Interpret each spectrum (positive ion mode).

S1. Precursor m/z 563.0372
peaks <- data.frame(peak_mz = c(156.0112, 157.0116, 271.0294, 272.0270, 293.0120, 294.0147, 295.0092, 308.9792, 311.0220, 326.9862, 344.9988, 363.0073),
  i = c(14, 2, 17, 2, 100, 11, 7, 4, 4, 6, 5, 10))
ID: Candidate ion formulas, none certain: C27H16O12P+ 0.09. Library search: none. It comes off at 2.4 min.

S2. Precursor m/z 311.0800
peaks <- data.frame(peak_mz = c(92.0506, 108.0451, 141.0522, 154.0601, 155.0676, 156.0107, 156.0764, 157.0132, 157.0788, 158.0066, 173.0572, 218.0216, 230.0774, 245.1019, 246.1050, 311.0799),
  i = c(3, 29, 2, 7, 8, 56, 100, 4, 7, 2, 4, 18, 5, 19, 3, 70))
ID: [M+H]+ of C12H14N4O4S, probably Sulfadimethoxine, COc1cc(NS(=O)(=O)c2ccc(N)cc2)nc(OC)n1. Estimated probability 0.79. It comes off at 3.4 min.
Annotated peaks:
  311.0799 = precursor
  245.1019 = C12H13N4O2+ loss of H2O2S
  173.0572 = C6H9N2O4+
  156.0764 = C6H10N3O2+
  156.0107 = C6H6NO2S+
  154.0601 = C6H8N3O2+
  108.0451 = C6H6NO+
Possible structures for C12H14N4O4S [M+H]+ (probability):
  Sulfadimethoxine, COc1cc(NS(=O)(=O)c2ccc(N)cc2)nc(OC)n1 79%
  sulphamoprine, COc1cc(OC)nc(NS(=O)(=O)c2ccc(N)cc2)n1 9%
  Sulfadoxine, COc1ncnc(NS(=O)(=O)c2ccc(N)cc2)c1OC 5%
  none of these 7%

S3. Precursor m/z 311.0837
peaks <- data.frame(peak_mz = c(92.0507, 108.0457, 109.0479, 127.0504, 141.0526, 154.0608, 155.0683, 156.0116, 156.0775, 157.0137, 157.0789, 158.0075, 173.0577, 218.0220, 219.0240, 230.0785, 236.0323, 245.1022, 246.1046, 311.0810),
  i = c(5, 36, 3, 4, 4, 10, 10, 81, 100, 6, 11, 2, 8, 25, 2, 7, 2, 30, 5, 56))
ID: [M+H]+ of C12H14N4O4S, probably Sulfadimethoxine, COc1cc(NS(=O)(=O)c2ccc(N)cc2)nc(OC)n1. Likely class: Benzene and substituted derivatives. Estimated probability 0.79. It comes off at 3.4 min.
Annotated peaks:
  311.0810 = precursor
  245.1022 = C12H13N4O2+ loss of H2O2S
  218.0220 = C6H8N3O4S+ loss of C6H7N
  156.0775 = C6H10N3O2+
  156.0116 = C6H6NO2S+
  154.0608 = C6H8N3O2+
  127.0504 = C5H7N2O2+
  92.0507 = C6H6N+
Possible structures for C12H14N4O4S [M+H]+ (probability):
  Sulfadimethoxine, COc1cc(NS(=O)(=O)c2ccc(N)cc2)nc(OC)n1 79%
  sulphamoprine, COc1cc(OC)nc(NS(=O)(=O)c2ccc(N)cc2)n1 9%
  Sulfadoxine, COc1ncnc(NS(=O)(=O)c2ccc(N)cc2)c1OC 5%
  none of these 7%

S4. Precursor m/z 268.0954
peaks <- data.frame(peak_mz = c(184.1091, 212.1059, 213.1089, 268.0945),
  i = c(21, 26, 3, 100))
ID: Ion formula C16H14NO3+; adduct and structure open. Likely class: Coumarins and derivatives. A better scan would help confirm this. Estimated probability 0.97. It comes off at 4.5 min.
Annotated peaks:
  268.0945 = precursor
  212.1059 = C14H14NO+ loss of C2O2
Possible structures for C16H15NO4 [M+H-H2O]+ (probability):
  Coumarin 343, O=C(O)c1cc2cc3c4c(c2oc1=O)CCCN4CCC3 30%
  none of these 70%

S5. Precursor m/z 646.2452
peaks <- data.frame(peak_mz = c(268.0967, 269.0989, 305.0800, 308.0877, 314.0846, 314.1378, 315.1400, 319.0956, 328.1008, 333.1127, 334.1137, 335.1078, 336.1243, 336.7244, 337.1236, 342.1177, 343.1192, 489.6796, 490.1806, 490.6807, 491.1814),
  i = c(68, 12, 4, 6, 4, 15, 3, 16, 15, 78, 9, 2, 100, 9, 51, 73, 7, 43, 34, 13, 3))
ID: Candidate ion formulas, none certain: C39H36NO8+ 0.12. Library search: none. It comes off at 5.0 min.

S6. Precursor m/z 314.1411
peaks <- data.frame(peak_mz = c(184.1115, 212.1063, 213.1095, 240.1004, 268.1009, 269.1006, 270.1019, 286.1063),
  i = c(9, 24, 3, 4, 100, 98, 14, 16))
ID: Reads as calcium adduct ion (CaC17H24NO2+). Estimated probability 0.59. It comes off at 5.0 min.

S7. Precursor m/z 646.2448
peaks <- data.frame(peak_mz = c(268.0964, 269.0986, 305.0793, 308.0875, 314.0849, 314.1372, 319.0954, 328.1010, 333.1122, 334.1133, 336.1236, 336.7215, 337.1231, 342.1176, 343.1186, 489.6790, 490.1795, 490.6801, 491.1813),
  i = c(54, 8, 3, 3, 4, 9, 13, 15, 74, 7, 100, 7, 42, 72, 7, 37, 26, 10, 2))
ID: Candidate ion formulas, none certain: C39H36NO8+ 0.14. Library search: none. It comes off at 5.0 min.

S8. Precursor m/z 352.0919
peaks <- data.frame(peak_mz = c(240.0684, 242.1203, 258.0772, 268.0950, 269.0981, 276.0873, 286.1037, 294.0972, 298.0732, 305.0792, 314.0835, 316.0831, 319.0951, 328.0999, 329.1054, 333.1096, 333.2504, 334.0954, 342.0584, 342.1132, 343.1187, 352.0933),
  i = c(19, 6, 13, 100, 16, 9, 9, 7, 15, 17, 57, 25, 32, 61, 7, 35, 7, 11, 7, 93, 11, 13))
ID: [M+K]+ of C18H19NO4, probably Coumarin 314, CCOC(=O)c1cc2cc3c4c(c2oc1=O)CCCN4CCC3. Some main peaks are unassigned, so the spectrum may be mixed. It comes off at 5.1 min.

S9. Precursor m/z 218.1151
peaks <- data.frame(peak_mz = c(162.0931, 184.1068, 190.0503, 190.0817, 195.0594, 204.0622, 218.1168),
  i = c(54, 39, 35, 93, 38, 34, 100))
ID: Ion formula probably C13H16NO2+. A better scan would help confirm this. Some main peaks are unassigned, so the spectrum may be mixed. It comes off at 5.1 min.

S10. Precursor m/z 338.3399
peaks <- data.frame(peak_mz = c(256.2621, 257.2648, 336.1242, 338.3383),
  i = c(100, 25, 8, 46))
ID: Ion formula probably C22H44NO+. Estimated probability 0.84. It comes off at 8.4 min.
Annotated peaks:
  338.3383 = precursor
  256.2621 = C16H34NO+ loss of C6H10
Possible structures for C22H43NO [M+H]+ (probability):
  N-cyclohexylhexadecanamide, CCCCCCCCCCCCCCCC(=O)NC1CCCCC1 33%
  none of these 67%

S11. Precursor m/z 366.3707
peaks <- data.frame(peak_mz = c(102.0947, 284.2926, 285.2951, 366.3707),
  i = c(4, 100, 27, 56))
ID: [M+H]+ of C24H47NO; probably N-cyclohexyloctadecanamide, CCCCCCCCCCCCCCCCCC(=O)NC1CCCCC1 or a near isomer. Estimated probability 0.78. It comes off at 8.9 min.
Annotated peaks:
  366.3707 = precursor
  284.2926 = C18H38NO+ loss of C6H10
Possible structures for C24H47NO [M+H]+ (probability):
  N-cyclohexyloctadecanamide, CCCCCCCCCCCCCCCCCC(=O)NC1CCCCC1 78%
  none of these 22%

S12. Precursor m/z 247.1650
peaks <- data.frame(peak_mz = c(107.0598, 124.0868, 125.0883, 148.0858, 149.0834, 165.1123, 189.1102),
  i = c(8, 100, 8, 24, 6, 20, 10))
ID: Ion formula probably C12H19N6+. Estimated probability 0.74. It comes off at 9.4 min.
Annotated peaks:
  165.1123 = C8H13N4+ loss of C4H6N2
  149.0834 = C7H9N4+ loss of C5H10N2
  148.0858 = C8H10N3+ loss of C4H9N3
  124.0868 = C6H10N3+
  107.0598 = C6H7N2+

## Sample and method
Preparation in this study: Extraction in 2:2:1 ethyl acetate:methanol:water, resuspended in 9:1 methanol:water with glycocholic acid; Agilent 1290 UHPLC C18 Kinetex column, Maxis QTOF, positive ESI, data-dependent MS/MS.
Run type: standard
Material: retention time standard mix
Data set: 3D Nightshades Soils, Blanks, Standards
Repository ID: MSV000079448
